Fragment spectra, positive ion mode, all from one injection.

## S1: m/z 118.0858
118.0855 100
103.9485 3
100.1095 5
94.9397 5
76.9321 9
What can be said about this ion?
Best ion formula, uncertain: C5H12NO2+. It comes off at 682 s.

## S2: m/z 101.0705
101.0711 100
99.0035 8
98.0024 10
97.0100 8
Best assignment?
Best ion formula, uncertain: C4H9N2O+. A better scan would help confirm this. It comes off at 683 s.

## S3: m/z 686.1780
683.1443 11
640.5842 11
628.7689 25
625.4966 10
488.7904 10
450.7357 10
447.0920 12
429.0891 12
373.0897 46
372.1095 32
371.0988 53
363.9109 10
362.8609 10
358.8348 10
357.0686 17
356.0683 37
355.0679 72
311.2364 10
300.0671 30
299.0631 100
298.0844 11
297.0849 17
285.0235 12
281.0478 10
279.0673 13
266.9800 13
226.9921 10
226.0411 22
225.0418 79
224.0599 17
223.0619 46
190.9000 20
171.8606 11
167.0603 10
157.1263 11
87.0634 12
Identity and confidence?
Likely siloxane background ion. A better scan would help confirm this. (p = 0.92). It comes off at 687 s.

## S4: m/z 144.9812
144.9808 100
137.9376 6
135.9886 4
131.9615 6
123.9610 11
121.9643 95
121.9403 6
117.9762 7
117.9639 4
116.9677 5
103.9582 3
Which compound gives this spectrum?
Likely inorganic or metal-containing ion. (p = 0.80). It comes off at 691 s.

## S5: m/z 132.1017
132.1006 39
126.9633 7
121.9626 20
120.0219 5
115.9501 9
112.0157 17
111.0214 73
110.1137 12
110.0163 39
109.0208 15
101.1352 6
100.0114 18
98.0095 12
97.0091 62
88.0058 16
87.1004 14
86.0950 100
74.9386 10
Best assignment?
The ion is C6H14NO2+. A better scan would help confirm this. Much of the strong signal is not assigned to this ion. It comes off at 694 s.

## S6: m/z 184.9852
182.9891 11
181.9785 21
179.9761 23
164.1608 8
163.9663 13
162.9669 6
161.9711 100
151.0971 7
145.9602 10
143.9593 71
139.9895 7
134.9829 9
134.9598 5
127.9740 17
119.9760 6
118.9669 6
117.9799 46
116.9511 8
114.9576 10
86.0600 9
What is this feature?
Likely inorganic or metal-containing ion. (p = 0.80). It comes off at 707 s.

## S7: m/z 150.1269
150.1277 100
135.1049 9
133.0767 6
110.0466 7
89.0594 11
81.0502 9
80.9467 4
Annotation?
Best ion formula, uncertain: C10H16N+. A better scan would help confirm this. It comes off at 713 s.

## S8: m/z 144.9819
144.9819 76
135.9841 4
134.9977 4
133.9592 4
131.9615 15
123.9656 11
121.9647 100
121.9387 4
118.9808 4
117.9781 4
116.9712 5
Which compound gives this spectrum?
Likely inorganic or metal-containing ion. (p = 0.80). It comes off at 726 s.

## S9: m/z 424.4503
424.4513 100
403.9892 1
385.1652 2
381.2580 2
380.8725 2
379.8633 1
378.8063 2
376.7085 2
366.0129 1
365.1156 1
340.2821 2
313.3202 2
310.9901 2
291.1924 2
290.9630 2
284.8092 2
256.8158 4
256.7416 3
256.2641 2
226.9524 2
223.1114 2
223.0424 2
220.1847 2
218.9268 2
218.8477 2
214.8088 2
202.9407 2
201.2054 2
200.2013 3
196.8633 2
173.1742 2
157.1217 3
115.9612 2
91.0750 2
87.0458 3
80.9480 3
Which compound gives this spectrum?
Best ion formula, uncertain: C28H58NO+. A better scan would help confirm this. It comes off at 733 s.

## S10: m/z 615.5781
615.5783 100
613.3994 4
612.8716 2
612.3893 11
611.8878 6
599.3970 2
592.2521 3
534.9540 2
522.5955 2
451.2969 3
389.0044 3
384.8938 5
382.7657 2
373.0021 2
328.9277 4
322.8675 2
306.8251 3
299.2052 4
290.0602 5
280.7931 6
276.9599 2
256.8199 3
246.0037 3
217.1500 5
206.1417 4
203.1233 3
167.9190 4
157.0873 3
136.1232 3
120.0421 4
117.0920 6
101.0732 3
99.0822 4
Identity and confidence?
The ion is C38H76N2NaO2+. This ion alone may not settle the call. It comes off at 734 s.

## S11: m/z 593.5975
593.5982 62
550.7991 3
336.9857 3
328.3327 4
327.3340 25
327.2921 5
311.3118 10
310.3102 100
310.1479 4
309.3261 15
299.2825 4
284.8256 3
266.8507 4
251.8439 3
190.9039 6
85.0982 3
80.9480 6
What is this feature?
Best ion formula, uncertain: C38H77N2O2+. A better scan would help confirm this. (p = 0.79). It comes off at 738 s.
Chance of each structure for C38H76N2O2 [M+H]+: CCCCCCCCCCCCCCCCCC(=O)NCCNC(=O)CCCCCCCCCCCCCCCCC (28%) | CC(C)CCCCCCCCCCCCCCC(=O)NCCNC(=O)CCCCCCCCCCCCCCC(C)C (10%) | none of these (62%)
Fragment ions: 309.3261: C20H41N2+ | 310.3102: C20H40NO+ | 593.5982: C38H77N2O2+ precursor

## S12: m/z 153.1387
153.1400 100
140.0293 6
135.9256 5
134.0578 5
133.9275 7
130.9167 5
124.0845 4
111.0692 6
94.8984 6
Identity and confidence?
Best ion formula, uncertain: C9H17N2+. A better scan would help confirm this. It comes off at 738 s.

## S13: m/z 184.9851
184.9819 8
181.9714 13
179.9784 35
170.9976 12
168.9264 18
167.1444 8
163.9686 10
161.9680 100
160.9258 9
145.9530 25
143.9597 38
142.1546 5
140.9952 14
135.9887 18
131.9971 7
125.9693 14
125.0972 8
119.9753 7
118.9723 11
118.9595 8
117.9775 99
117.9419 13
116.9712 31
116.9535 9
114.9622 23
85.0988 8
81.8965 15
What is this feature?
Likely inorganic or metal-containing ion. (p = 0.80). It comes off at 739 s.

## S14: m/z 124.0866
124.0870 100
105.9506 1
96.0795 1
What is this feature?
Best ion formula, uncertain: C6H10N3+. A better scan would help confirm this. It comes off at 751 s.

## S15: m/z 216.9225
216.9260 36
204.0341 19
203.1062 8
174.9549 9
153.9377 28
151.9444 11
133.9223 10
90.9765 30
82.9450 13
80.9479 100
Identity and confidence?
Likely salt cluster ion: C2H2O4ClNa4+. (p = 0.97). It comes off at 756 s.

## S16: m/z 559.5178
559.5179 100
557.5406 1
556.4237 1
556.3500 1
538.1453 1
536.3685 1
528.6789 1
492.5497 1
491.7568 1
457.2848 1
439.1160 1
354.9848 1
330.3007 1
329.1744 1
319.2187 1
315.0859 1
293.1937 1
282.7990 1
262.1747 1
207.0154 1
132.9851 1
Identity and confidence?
The ion is C34H68N2NaO2+. This ion alone may not settle the call. It comes off at 761 s.

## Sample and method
Organism or sample type: Mus musculus
MS platform: Bruker impact HD (Q-TOF)
Study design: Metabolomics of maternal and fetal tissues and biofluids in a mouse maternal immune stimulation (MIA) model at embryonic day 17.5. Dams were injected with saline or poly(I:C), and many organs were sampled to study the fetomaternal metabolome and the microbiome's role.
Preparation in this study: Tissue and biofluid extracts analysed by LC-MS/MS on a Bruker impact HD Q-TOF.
This injection: time: embryonic day 17.5; treatment: poly(I:C) (maternal immune stimulation)
Dataset: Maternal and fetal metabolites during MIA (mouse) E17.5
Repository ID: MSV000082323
